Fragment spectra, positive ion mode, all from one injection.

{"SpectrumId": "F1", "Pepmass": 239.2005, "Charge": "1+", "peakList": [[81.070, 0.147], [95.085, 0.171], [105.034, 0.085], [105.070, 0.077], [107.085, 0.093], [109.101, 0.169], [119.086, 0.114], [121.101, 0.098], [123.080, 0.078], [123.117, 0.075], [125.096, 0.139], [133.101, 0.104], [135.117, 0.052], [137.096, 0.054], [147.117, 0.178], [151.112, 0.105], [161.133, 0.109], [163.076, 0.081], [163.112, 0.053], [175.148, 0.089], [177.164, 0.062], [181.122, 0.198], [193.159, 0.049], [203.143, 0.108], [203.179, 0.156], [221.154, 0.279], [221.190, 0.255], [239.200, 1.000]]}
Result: Main product ions: 221.190 C15H25O+, 203.179 C15H23+, 181.122 C11H17O2+, 109.101 C8H13+, 95.085 C7H11+, 81.070 C6H9+. C15H27O2+; most likely C15H26O2 as [M+H]+. No structure assigned. Class: Prenol lipids. (p = 0.90). It comes off at 8.7 min.

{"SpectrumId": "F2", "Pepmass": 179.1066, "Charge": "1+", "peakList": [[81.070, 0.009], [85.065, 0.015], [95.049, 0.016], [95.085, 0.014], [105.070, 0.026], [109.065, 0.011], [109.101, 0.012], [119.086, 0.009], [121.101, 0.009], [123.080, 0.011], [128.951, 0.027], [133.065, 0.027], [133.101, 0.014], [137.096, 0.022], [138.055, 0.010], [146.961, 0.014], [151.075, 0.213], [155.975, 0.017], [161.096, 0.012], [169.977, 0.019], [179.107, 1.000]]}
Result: Peaks explained: 151.075 C9H11O2+, 137.096 C9H13O+, 133.065 C9H9O+, 105.070 C8H9+. C11H15O2+; most likely C11H14O2 as [M+H]+. No structure assigned. (p = 0.81). It comes off at 9.1 min.

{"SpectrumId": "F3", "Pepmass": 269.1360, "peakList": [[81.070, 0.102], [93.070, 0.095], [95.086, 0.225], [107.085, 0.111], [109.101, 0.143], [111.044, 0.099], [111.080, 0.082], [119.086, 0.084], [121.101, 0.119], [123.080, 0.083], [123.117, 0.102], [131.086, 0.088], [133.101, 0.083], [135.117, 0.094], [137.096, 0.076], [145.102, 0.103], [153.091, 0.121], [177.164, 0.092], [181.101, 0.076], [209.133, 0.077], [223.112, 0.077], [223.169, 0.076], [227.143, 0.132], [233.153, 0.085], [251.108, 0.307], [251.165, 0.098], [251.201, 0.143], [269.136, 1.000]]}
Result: Ion formula probably C12H22NaO5+. The call may need more than this one scan. (p = 0.62). It comes off at 9.2 min.

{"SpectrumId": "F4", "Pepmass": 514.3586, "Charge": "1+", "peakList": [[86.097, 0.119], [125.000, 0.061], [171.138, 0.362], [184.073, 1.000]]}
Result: Small ions: 171.138 C10H19O2+, 86.097 C5H12N+. It comes off at 9.2 min.

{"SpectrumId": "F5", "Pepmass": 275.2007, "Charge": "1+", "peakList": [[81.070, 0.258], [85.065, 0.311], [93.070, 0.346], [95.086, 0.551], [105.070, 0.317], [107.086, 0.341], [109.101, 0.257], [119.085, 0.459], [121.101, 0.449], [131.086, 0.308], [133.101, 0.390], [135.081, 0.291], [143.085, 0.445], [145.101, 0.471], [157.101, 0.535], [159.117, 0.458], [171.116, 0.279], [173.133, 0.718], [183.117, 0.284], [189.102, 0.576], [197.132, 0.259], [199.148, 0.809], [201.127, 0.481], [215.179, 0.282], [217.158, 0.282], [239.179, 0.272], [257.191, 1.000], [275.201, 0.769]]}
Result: C18H27O2+; most likely C18H26O2 as [M+H]+. No structure assigned. (p = 0.93). It comes off at 9.3 min.
Chance of each structure for C18H26O2 [M+H]+: Nandrolone, CC12CCC3C4CCC(=O)C=C4CCC3C1CCC2O, p=0.41; something else, p=0.59

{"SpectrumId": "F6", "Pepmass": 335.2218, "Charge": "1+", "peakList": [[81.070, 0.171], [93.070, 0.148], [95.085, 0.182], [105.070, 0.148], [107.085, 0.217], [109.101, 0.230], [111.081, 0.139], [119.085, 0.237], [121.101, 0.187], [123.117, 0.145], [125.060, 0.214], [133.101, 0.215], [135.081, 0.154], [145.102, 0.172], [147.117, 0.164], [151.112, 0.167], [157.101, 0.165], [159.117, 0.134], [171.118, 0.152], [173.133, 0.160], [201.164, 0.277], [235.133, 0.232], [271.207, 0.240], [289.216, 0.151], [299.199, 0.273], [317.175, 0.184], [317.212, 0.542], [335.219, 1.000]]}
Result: Mass differences fit H2O to 317.212, CH2O2 to 289.216, CH2O2 + H2O to 271.207. Small ions: 119.085 C9H11+, 109.101 C8H13+, 107.085 C8H11+. It comes off at 9.4 min.

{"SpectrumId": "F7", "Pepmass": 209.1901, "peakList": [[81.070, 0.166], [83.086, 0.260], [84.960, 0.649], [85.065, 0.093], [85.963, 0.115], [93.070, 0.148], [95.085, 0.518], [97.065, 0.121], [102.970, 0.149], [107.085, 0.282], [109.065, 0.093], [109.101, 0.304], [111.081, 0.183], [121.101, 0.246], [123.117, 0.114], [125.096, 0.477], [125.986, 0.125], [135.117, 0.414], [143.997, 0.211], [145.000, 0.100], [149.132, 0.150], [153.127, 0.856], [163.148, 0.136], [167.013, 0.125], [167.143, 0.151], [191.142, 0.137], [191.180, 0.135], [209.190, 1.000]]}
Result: Peaks explained: 153.127 C10H17O+, 125.096 C8H13O+, 95.085 C7H11+. Ion formula C14H25O+; adduct and structure open. (p = 1.00). It comes off at 9.4 min.
Chance of each structure for C14H26O2 [M+H-H2O]+: 2,4,7,9-Tetramethyl-5-decyne-4,7-diol, CC(C)CC(C)(O)C#CC(C)(O)CC(C)C, p=0.30; something else, p=0.70

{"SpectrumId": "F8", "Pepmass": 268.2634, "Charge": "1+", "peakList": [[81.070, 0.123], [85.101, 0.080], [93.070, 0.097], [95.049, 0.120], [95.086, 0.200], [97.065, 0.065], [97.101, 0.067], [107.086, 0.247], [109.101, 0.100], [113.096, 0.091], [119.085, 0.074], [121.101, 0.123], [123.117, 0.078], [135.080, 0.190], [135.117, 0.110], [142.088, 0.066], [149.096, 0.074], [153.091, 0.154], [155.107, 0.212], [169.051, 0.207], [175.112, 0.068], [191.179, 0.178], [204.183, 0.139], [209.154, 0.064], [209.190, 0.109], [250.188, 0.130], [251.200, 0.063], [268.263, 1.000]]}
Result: Main product ions: 191.179 C14H23+, 121.101 C9H13+, 107.086 C8H11+, 95.086 C7H11+, 95.049 C6H7O+, 81.070 C6H9+. Ion formula probably C17H34NO+. (p = 0.61). It comes off at 9.6 min.

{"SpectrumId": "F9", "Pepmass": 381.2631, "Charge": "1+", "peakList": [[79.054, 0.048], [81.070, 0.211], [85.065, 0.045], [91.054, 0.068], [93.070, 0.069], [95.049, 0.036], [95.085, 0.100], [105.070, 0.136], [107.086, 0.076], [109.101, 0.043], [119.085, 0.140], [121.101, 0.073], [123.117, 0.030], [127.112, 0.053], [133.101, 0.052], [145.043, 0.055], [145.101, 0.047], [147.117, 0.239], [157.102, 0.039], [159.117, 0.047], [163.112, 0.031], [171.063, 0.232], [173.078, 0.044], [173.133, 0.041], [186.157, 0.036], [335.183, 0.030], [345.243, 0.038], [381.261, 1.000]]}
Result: Mass differences fit 2 H2O to 345.243. Small ions: 147.117 C11H15+, 119.085 C9H11+, 81.070 C6H9+. It comes off at 9.7 min.

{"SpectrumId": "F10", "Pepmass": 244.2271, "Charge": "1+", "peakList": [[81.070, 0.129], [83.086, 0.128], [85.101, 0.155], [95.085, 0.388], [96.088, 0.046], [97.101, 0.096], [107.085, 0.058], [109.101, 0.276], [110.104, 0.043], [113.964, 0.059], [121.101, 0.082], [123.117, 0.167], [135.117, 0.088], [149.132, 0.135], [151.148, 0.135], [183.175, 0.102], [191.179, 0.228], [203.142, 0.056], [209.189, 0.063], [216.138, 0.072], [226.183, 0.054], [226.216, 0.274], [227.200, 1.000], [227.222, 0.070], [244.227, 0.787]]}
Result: Assigned ions: 227.200 C14H27O2+, 226.216 C14H28NO+, 191.179 C14H23+, 123.117 C9H15+, 109.101 C8H13+, 95.085 C7H11+. Likely N-lauroylethanolamine, CCCCCCCCCCCC(=O)NCCO or a close isomer (C14H29NO2, [M+H]+). Class: Organonitrogen compounds. (p = 0.70). It comes off at 9.8 min.

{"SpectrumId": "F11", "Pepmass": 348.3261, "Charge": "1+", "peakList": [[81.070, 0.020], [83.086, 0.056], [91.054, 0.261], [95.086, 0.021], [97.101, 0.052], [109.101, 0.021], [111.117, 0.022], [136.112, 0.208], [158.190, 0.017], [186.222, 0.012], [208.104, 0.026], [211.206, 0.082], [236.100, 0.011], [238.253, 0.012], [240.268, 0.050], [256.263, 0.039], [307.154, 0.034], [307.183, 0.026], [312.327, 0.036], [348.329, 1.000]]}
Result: Ranked ion formulas (unconfirmed): C23H42NO+ (85% of fragment height). The first would be C23H41NO as [M+H]+. Small ions: 136.112 C9H14N+, 91.054 C7H7+, 83.086 C6H11+. It comes off at 9.9 min.

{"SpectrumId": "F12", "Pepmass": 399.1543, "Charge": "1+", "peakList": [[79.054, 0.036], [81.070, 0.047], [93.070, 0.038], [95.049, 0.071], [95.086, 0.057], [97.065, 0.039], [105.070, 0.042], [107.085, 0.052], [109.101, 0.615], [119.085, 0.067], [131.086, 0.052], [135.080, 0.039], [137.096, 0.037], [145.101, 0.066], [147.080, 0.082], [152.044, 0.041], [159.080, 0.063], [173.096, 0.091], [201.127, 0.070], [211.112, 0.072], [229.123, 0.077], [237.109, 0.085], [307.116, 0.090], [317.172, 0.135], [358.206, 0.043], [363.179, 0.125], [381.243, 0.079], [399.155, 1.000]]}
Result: Small ions: 119.085 C9H11+, 109.101 C8H13+, 95.049 C6H7O+. It comes off at 10.0 min.

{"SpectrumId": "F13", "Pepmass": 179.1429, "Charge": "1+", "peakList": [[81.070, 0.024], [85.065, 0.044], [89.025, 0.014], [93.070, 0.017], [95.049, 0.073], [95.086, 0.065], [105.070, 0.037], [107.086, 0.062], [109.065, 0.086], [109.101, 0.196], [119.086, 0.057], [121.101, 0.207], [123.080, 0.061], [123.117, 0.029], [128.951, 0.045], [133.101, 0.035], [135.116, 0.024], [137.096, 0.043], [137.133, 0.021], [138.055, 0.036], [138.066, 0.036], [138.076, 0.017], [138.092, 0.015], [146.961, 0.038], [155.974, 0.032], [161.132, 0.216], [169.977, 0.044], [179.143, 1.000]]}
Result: C12H19O+; most likely C12H18O as [M+H]+. No structure assigned. (p = 0.70). It comes off at 10.0 min.

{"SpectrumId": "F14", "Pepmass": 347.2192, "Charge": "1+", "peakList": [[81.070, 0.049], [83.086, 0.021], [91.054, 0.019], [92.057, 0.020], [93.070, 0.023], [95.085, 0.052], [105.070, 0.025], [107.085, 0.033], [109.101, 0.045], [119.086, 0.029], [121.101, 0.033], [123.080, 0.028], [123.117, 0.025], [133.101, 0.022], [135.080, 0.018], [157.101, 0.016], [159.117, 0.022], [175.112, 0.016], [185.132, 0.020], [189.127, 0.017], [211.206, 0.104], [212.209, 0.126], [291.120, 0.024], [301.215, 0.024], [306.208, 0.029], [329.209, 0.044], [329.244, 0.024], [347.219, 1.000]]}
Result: C19H32NaO4+; most likely C19H32O4 as [M+Na]+. No structure assigned. Another ion of the same compound would help confirm this. (p = 0.74). It comes off at 10.1 min.

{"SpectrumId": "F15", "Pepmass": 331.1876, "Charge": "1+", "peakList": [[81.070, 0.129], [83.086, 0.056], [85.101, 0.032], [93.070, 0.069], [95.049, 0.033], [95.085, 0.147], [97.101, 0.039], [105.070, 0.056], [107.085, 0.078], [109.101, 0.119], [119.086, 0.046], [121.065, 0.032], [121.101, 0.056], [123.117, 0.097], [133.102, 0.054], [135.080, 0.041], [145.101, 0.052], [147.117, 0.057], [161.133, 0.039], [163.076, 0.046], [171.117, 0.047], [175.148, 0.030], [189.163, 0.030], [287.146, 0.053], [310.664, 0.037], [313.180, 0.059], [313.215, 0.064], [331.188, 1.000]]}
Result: C18H28NaO4+; most likely C18H28O4 as [M+Na]+. No structure assigned. (p = 0.77). It comes off at 10.3 min.

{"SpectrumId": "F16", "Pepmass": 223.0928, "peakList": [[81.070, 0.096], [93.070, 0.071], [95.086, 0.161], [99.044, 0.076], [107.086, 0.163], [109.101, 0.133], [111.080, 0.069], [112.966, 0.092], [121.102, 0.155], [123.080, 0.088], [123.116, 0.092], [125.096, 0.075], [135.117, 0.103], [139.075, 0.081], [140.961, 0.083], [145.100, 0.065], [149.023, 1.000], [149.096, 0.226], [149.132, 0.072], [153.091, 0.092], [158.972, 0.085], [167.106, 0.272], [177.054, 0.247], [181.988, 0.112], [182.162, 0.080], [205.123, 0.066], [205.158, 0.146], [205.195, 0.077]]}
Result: Small ions: 109.101 C8H13+, 107.086 C8H11+, 95.086 C7H11+. It comes off at 10.3 min.

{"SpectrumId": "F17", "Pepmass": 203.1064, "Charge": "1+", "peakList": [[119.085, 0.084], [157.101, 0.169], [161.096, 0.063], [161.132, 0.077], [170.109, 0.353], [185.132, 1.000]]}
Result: Ion formula C13H15O2+; adduct and structure open. It comes off at 10.4 min.

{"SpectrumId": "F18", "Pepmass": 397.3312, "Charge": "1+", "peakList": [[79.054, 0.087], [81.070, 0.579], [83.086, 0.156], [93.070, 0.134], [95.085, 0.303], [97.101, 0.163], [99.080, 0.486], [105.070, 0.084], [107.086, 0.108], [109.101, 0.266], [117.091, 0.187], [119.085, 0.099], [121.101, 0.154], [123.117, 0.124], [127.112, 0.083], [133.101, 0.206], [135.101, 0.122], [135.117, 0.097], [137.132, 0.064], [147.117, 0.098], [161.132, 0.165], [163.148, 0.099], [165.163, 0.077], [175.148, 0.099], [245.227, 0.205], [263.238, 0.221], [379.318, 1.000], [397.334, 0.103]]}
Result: Peaks explained: 99.080 C6H11O+, 95.085 C7H11+, 81.070 C6H9+. Ion formula C24H45O4+; adduct and structure open. Class: Fatty Acyls. (p = 1.00). It comes off at 10.6 min.

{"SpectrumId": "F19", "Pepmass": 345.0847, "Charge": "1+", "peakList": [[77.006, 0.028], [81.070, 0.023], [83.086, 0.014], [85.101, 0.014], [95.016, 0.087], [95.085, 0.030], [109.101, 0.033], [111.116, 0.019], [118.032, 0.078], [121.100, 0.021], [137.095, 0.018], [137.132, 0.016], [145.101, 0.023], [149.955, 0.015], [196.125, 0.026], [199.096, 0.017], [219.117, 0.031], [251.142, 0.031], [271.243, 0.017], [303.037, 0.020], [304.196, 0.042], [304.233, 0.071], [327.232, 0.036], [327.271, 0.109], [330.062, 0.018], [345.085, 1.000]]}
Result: Mass differences fit C3H6 to 303.037. Small ions: 109.101 C8H13+, 95.085 C7H11+, 81.070 C6H9+. It comes off at 10.7 min.

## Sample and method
Source given for the study: environmental samples
Instrument: Q Exactive
Preparation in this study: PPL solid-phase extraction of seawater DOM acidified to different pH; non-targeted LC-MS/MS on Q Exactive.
Treatment: sample pH 6 before extraction
Material: seawater dissolved organic matter
Extract: PPL solid-phase extraction at pH 6
Setting: coastal pier, seawater
Study: Non-targted LC-MS/MS of SIO Pier DOM samples pH-opti
MassIVE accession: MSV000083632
